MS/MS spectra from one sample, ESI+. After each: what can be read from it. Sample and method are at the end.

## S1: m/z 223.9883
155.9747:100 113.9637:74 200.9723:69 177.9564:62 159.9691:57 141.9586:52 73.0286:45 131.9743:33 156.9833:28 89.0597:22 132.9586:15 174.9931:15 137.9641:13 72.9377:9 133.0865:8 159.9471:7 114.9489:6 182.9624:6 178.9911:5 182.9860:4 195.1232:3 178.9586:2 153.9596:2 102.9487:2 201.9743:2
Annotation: Likely inorganic or metal-containing ion. Observed at 5.3 min.

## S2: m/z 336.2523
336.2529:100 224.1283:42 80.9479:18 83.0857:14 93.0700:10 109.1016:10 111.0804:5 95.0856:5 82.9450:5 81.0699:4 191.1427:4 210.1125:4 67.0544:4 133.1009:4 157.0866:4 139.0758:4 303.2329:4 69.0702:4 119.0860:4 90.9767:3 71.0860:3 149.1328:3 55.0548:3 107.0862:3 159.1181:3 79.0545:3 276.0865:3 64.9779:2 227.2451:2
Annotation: Ion formula probably C20H34NO3+. Observed at 5.4 min.
Structure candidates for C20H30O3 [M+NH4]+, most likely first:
  C=C1CCC2C(C)(CO)CCCC2(C)C1CCC1=CCOC1=O 0.19
  Galanal A, CC1(C)CCCC2(C)C1CCC1(C=O)C(O)CC(C=O)=CCC21 0.03
  something else 0.78
Assigned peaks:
  55.0548 C4H7+
  67.0544 C5H7+
  69.0702 C5H9+
  71.0860 C5H11+
  79.0545 C6H7+
  81.0699 C6H9+
  83.0857 C6H11+
  93.0700 C7H9+
  95.0856 C7H11+
  107.0862 C8H11+
  109.1016 C8H13+
  111.0804 C7H11O+
  119.0860 C9H11+
  133.1009 C10H13+
  139.0758 C8H11O2+
  149.1328 C11H17+
  157.0866 C8H13O3+
  191.1427 C13H19O+
  210.1125 C11H16NO3+
  224.1283 C12H18NO3+
  336.2529 C20H34NO3+ precursor

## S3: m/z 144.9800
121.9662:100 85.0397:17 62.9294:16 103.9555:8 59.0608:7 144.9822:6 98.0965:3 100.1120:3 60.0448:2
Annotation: Likely inorganic or metal-containing ion. This scan alone may not settle the call. Observed at 5.3 min.

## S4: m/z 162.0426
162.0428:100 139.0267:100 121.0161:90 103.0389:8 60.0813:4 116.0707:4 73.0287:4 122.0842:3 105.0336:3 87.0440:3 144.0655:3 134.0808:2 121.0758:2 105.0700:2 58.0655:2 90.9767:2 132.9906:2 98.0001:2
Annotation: Reads as calcium adduct ion (CaC2H10N4O2+). Observed at 5.4 min.

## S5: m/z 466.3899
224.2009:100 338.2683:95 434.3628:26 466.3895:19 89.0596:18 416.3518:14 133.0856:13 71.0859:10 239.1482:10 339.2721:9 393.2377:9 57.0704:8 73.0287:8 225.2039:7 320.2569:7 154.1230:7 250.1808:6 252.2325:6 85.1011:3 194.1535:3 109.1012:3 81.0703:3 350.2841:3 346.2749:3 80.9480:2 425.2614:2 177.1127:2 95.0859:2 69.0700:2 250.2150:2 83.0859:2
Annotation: Ion formula probably C28H52NO4+. Observed at 5.4 min.
Assigned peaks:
  57.0704 C4H9+
  71.0859 C5H11+
  73.0287 C3H5O2+
  154.1230 C9H16NO+
  224.2009 C14H26NO+
  250.1808 C15H24NO2+
  252.2325 C16H30NO+
  320.2569 C20H34NO2+
  338.2683 C20H36NO3+
  416.3518 C27H46NO2+ (CH6O2 lost)
  434.3628 C27H48NO3+ (CH4O lost)
  466.3895 C28H52NO4+ precursor

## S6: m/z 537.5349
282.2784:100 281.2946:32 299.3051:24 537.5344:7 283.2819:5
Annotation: Tentatively N-[2-(hexadecanoylamino)ethyl]hexadecanamide, CCCCCCCCCCCCCCCC(=O)NCCNC(=O)CCCCCCCCCCCCCCC or a related isomer (C34H68N2O2, [M+H]+). Class: Fatty Acyls. Observed at 5.3 min.
Structure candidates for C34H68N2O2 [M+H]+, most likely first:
  N-[2-(hexadecanoylamino)ethyl]hexadecanamide, CCCCCCCCCCCCCCCC(=O)NCCNC(=O)CCCCCCCCCCCCCCC 0.68
  something else 0.32
Assigned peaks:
  281.2946 C18H37N2+
  282.2784 C18H36NO+
  299.3051 C18H39N2O+
  537.5344 C34H69N2O2+ precursor

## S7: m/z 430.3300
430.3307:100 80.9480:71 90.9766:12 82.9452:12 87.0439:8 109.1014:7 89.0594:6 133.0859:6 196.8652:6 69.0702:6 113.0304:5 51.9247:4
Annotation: Ion formula probably C27H44NO3+. This scan alone may not settle the call. Observed at 5.4 min.

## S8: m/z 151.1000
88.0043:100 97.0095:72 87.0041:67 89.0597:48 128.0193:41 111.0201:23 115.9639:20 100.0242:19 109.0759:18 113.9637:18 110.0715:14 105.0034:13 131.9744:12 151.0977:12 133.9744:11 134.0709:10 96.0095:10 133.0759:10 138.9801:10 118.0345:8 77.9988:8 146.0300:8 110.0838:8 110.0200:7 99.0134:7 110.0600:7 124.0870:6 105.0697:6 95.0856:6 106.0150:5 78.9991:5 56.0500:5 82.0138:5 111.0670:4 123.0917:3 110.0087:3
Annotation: Low-mass fragments fit 105.0697 C8H9+, 95.0856 C7H11+, 56.0500 C3H6N+. Observed at 5.4 min.

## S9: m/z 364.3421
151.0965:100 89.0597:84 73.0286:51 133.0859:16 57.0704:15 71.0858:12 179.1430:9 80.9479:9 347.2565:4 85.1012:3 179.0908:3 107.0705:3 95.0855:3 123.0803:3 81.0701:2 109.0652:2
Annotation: Likely 2-[2-(2-tetradecoxyethoxy)ethoxy]ethanol, CCCCCCCCCCCCCCOCCOCCOCCO or a close isomer (C20H42O4, [M+NH4]+). Class: Organooxygen compounds. Observed at 5.4 min.
Structure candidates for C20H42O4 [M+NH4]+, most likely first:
  2-[2-(2-tetradecoxyethoxy)ethoxy]ethanol, CCCCCCCCCCCCCCOCCOCCOCCO 0.70
  something else 0.30
Assigned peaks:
  57.0704 C4H9+
  71.0858 C5H11+
  73.0286 C3H5O2+
  151.0965 C6H15O4+
  179.1430 C12H19O+

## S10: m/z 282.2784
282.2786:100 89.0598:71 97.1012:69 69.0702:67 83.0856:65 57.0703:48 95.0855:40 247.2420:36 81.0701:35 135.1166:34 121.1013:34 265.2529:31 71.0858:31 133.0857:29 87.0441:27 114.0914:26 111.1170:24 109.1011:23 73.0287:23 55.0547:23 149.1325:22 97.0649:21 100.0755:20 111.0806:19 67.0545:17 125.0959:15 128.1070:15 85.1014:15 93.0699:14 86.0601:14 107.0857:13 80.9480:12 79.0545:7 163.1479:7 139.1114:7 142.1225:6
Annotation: The ion is C18H36NO+. Class: Fatty Acyls. Observed at 5.3 min.
Assigned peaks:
  55.0547 C4H7+
  57.0703 C4H9+
  67.0545 C5H7+
  69.0702 C5H9+
  71.0858 C5H11+
  79.0545 C6H7+
  81.0701 C6H9+
  83.0856 C6H11+
  85.1014 C6H13+
  86.0601 C4H8NO+
  93.0699 C7H9+
  95.0855 C7H11+
  97.0649 C6H9O+
  97.1012 C7H13+
  100.0755 C5H10NO+
  107.0857 C8H11+
  109.1011 C8H13+
  111.0806 C7H11O+
  111.1170 C8H15+
  114.0914 C6H12NO+
  121.1013 C9H13+
  125.0959 C8H13O+
  128.1070 C7H14NO+
  135.1166 C10H15+
  139.1114 C9H15O+
  142.1225 C8H16NO+
  149.1325 C11H17+
  247.2420 C18H31+ (H2O + NH3 lost)
  265.2529 C18H33O+ (NH3 lost)
  282.2786 C18H36NO+ precursor

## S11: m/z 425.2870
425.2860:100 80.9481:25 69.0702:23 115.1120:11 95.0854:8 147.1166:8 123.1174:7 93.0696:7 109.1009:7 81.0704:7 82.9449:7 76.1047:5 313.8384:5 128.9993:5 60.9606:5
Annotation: Low-mass fragments fit 147.1166 C11H15+, 123.1174 C9H15+, 115.1120 C7H15O+, 109.1009 C8H13+, 95.0854 C7H11+, 93.0696 C7H9+, 81.0704 C6H9+, 69.0702 C5H9+. Observed at 5.3 min.

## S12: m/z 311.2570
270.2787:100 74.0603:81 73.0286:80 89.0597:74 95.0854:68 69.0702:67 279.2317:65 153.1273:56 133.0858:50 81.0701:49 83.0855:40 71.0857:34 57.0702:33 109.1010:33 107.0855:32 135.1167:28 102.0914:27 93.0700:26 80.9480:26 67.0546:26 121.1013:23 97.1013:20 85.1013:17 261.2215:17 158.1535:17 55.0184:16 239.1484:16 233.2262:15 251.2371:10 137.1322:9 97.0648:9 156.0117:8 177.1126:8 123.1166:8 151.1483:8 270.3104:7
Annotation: C19H35O3+; most likely C19H34O3 as [M+H]+. No structure assigned. Observed at 5.4 min.
Assigned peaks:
  55.0184 C3H3O+
  57.0702 C4H9+
  67.0546 C5H7+
  69.0702 C5H9+
  71.0857 C5H11+
  73.0286 C3H5O2+
  81.0701 C6H9+
  83.0855 C6H11+
  85.1013 C6H13+
  93.0700 C7H9+
  95.0854 C7H11+
  97.0648 C6H9O+
  97.1013 C7H13+
  107.0855 C8H11+
  109.1010 C8H13+
  121.1013 C9H13+
  123.1166 C9H15+
  135.1167 C10H15+
  137.1322 C10H17+
  151.1483 C11H19+
  153.1273 C10H17O+
  233.2262 C17H29+ (C2H6O3 lost)
  251.2371 C17H31O+ (C2H4O2 lost)
  261.2215 C18H29O+ (CH6O2 lost)
  279.2317 C18H31O2+ (CH4O lost)

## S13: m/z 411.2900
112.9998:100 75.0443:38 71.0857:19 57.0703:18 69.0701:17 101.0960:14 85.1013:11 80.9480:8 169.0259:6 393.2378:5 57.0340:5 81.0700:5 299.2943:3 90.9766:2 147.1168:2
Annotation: Ion formula probably C27H39O3+. This scan alone may not settle the call. Observed at 5.4 min.
Assigned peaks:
  57.0340 C3H5O+
  57.0703 C4H9+
  69.0701 C5H9+
  71.0857 C5H11+
  75.0443 C3H7O2+
  81.0700 C6H9+
  85.1013 C6H13+
  101.0960 C6H13O+

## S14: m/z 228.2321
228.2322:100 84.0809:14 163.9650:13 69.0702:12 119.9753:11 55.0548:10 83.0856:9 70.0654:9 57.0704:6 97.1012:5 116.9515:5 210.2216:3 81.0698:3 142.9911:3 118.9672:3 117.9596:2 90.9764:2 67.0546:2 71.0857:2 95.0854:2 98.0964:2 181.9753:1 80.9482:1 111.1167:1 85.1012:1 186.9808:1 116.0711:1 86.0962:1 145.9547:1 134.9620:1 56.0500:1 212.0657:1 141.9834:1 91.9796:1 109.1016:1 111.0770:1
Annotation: C14H30NO+; most likely C14H29NO as [M+H]+. No structure assigned. Observed at 5.4 min.
Assigned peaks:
  55.0548 C4H7+
  56.0500 C3H6N+
  57.0704 C4H9+
  67.0546 C5H7+
  69.0702 C5H9+
  70.0654 C4H8N+
  71.0857 C5H11+
  81.0698 C6H9+
  83.0856 C6H11+
  84.0809 C5H10N+
  85.1012 C6H13+
  86.0962 C5H12N+
  95.0854 C7H11+
  97.1012 C7H13+
  98.0964 C6H12N+
  109.1016 C8H13+
  111.1167 C8H15+
  210.2216 C14H28N+ (H2O lost)
  228.2322 C14H30NO+ precursor

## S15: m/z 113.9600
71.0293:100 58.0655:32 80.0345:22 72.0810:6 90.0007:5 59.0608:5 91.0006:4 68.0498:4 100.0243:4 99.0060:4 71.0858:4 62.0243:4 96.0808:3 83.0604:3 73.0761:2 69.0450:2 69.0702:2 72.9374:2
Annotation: Not annotated. Observed at 5.4 min.

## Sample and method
Source given for the study: environmental samples
MS platform: Q Exactive
Preparation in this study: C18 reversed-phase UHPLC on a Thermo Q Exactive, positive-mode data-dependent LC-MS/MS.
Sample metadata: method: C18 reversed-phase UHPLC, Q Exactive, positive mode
Study: EMP 500 Metabolomics
Tags: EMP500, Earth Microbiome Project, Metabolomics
